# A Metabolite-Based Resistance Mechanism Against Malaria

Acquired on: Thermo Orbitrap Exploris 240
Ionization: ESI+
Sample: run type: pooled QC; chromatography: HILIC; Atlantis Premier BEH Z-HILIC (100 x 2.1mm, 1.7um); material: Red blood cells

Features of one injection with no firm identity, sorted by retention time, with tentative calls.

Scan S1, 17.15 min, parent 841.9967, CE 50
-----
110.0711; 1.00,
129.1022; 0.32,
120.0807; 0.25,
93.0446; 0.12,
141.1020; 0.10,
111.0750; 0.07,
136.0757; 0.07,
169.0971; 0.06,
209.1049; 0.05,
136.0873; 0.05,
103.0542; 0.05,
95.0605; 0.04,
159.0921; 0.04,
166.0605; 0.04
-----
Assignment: By mass alone: 169.0971 C8H13N2O2+, 141.1020 C7H13N2O+, 136.0757 C8H10NO+, 129.1022 C6H13N2O+, 120.0807 C8H10N+, 110.0711 C5H8N3+, 93.0446 C5H5N2+. Possible markers: 120.0807 (phenylalanine immonium), 110.0711 (histidine immonium). The spectrum may be mixed.

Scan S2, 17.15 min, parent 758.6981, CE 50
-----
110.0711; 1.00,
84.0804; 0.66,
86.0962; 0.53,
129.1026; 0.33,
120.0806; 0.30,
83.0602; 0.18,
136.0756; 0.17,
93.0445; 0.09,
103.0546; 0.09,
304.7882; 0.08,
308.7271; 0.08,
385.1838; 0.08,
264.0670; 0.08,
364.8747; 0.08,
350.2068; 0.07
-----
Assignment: By mass alone: 136.0756 C8H10NO+, 129.1026 C6H13N2O+, 120.0806 C8H10N+, 110.0711 C5H8N3+, 103.0546 C8H7+, 93.0445 C5H5N2+, 86.0962 C5H12N+, 84.0804 C5H10N+, 83.0602 C4H7N2+. Possible markers: 136.0756 (tyrosine immonium), 120.0806 (phenylalanine immonium), 110.0711 (histidine immonium). The spectrum may be mixed.

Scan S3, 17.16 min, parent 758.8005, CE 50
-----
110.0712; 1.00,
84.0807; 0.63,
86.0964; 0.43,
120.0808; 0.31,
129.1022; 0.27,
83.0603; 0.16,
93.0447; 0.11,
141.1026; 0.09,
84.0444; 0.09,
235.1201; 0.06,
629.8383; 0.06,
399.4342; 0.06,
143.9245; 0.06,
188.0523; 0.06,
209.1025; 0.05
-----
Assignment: By mass alone: 129.1022 C6H13N2O+, 120.0808 C8H10N+, 110.0712 C5H8N3+, 93.0447 C5H5N2+, 86.0964 C5H12N+, 84.0807 C5H10N+, 84.0444 C4H6NO+, 83.0603 C4H7N2+. Possible markers: 120.0808 (phenylalanine immonium), 110.0712 (histidine immonium), 86.0964 (leucine or isoleucine immonium).

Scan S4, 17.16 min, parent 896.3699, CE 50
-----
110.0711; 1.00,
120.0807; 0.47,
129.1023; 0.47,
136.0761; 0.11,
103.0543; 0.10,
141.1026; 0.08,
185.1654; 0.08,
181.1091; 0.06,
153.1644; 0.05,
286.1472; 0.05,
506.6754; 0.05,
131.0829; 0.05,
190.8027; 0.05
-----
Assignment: By mass alone: 141.1026 C7H13N2O+, 129.1023 C6H13N2O+, 120.0807 C8H10N+, 110.0711 C5H8N3+, 103.0543 C8H7+. Possible markers: 120.0807 (phenylalanine immonium), 110.0711 (histidine immonium). The spectrum may be mixed.

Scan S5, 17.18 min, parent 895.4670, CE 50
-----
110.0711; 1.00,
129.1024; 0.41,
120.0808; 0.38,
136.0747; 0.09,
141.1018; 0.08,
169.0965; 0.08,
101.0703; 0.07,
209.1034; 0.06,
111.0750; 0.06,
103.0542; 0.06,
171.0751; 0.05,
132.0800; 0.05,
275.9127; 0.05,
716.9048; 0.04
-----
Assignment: By mass alone: 141.1018 C7H13N2O+, 129.1024 C6H13N2O+, 120.0808 C8H10N+, 110.0711 C5H8N3+, 103.0542 C8H7+. Possible markers: 120.0808 (phenylalanine immonium), 110.0711 (histidine immonium). The spectrum may be mixed.

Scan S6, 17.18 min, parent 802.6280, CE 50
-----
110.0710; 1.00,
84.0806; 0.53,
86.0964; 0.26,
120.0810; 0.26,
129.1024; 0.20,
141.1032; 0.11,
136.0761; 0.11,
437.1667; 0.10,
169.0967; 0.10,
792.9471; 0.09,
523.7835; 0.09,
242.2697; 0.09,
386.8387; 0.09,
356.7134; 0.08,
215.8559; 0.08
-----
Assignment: By mass alone: 169.0967 C8H13N2O2+, 129.1024 C6H13N2O+, 120.0810 C8H10N+, 110.0710 C5H8N3+, 86.0964 C5H12N+, 84.0806 C5H10N+. Possible markers: 120.0810 (phenylalanine immonium), 110.0710 (histidine immonium), 86.0964 (leucine or isoleucine immonium). The spectrum may be mixed.

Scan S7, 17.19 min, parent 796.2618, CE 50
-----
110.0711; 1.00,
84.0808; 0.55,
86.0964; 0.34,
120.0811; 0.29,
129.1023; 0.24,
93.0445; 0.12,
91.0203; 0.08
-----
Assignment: By mass alone: 129.1023 C6H13N2O+, 120.0811 C8H10N+, 110.0711 C5H8N3+, 93.0445 C5H5N2+, 86.0964 C5H12N+, 84.0808 C5H10N+. Possible markers: 120.0811 (phenylalanine immonium), 110.0711 (histidine immonium), 86.0964 (leucine or isoleucine immonium). The spectrum may be mixed.

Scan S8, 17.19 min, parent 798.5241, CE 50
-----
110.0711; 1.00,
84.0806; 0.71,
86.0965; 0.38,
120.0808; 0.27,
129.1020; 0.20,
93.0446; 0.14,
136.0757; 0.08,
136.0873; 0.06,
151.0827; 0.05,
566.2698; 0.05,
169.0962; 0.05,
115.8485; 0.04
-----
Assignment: By mass alone: 136.0873 C7H10N3+, 136.0757 C8H10NO+, 129.1020 C6H13N2O+, 120.0808 C8H10N+, 110.0711 C5H8N3+, 93.0446 C5H5N2+, 86.0965 C5H12N+, 84.0806 C5H10N+. Possible markers: 120.0808 (phenylalanine immonium), 110.0711 (histidine immonium), 86.0965 (leucine or isoleucine immonium). The spectrum may be mixed.

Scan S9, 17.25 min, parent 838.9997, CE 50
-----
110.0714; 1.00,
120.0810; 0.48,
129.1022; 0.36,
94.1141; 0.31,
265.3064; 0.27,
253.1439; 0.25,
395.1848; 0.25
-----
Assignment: By mass alone: 129.1022 C6H13N2O+, 120.0810 C8H10N+, 110.0714 C5H8N3+. Possible markers: 120.0810 (phenylalanine immonium), 110.0714 (histidine immonium). The spectrum may be mixed.

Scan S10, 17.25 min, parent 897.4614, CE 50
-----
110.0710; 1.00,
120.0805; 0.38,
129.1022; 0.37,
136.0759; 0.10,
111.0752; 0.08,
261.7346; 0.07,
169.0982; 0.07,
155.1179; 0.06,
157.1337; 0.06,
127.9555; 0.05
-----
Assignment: By mass alone: 157.1337 C8H17N2O+, 155.1179 C8H15N2O+, 136.0759 C8H10NO+, 129.1022 C6H13N2O+, 120.0805 C8H10N+, 110.0710 C5H8N3+. Possible markers: 120.0805 (phenylalanine immonium), 110.0710 (histidine immonium). The spectrum may be mixed.

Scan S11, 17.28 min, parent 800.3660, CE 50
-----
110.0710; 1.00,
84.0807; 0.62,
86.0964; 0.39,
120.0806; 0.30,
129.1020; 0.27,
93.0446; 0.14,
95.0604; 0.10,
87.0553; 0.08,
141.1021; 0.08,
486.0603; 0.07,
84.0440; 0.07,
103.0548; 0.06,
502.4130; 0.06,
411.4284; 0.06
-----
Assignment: By mass alone: 141.1021 C7H13N2O+, 129.1020 C6H13N2O+, 120.0806 C8H10N+, 110.0710 C5H8N3+, 95.0604 C5H7N2+, 93.0446 C5H5N2+, 87.0553 C3H7N2O+, 86.0964 C5H12N+, 84.0807 C5H10N+, 84.0440 C4H6NO+. Possible markers: 120.0806 (phenylalanine immonium), 110.0710 (histidine immonium), 86.0964 (leucine or isoleucine immonium). The spectrum may be mixed.

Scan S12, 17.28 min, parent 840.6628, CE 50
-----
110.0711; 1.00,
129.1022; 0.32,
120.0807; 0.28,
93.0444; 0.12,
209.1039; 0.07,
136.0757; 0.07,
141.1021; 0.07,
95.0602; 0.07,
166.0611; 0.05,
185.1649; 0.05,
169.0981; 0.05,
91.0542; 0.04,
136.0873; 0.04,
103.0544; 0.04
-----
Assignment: By mass alone: 141.1021 C7H13N2O+, 136.0757 C8H10NO+, 129.1022 C6H13N2O+, 120.0807 C8H10N+, 110.0711 C5H8N3+, 95.0602 C5H7N2+, 93.0444 C5H5N2+. Possible markers: 120.0807 (phenylalanine immonium), 110.0711 (histidine immonium). The spectrum may be mixed.

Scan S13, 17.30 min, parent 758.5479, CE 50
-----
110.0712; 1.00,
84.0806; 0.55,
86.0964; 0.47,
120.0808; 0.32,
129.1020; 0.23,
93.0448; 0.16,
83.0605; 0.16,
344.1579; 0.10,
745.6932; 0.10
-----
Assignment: By mass alone: 129.1020 C6H13N2O+, 120.0808 C8H10N+, 110.0712 C5H8N3+, 93.0448 C5H5N2+, 86.0964 C5H12N+, 84.0806 C5H10N+, 83.0605 C4H7N2+. Possible markers: 120.0808 (phenylalanine immonium), 110.0712 (histidine immonium), 86.0964 (leucine or isoleucine immonium). The spectrum may be mixed.

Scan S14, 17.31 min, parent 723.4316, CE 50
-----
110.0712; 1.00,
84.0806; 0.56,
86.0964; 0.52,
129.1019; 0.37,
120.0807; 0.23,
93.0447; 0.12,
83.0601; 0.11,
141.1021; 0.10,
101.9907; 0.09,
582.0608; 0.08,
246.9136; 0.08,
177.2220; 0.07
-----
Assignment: Formula candidates: C40H59N4O8+ 0.08. By mass alone: 141.1021 C7H13N2O+, 129.1019 C6H13N2O+, 120.0807 C8H10N+, 110.0712 C5H8N3+, 93.0447 C5H5N2+, 86.0964 C5H12N+, 84.0806 C5H10N+, 83.0601 C4H7N2+. Possible markers: 120.0807 (phenylalanine immonium), 110.0712 (histidine immonium), 86.0964 (leucine or isoleucine immonium). The spectrum may be mixed.

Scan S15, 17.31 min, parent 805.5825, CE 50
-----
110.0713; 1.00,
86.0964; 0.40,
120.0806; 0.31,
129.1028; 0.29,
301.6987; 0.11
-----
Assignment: By mass alone: 120.0806 C8H10N+, 110.0713 C5H8N3+, 86.0964 C5H12N+. Possible markers: 120.0806 (phenylalanine immonium), 110.0713 (histidine immonium), 86.0964 (leucine or isoleucine immonium).
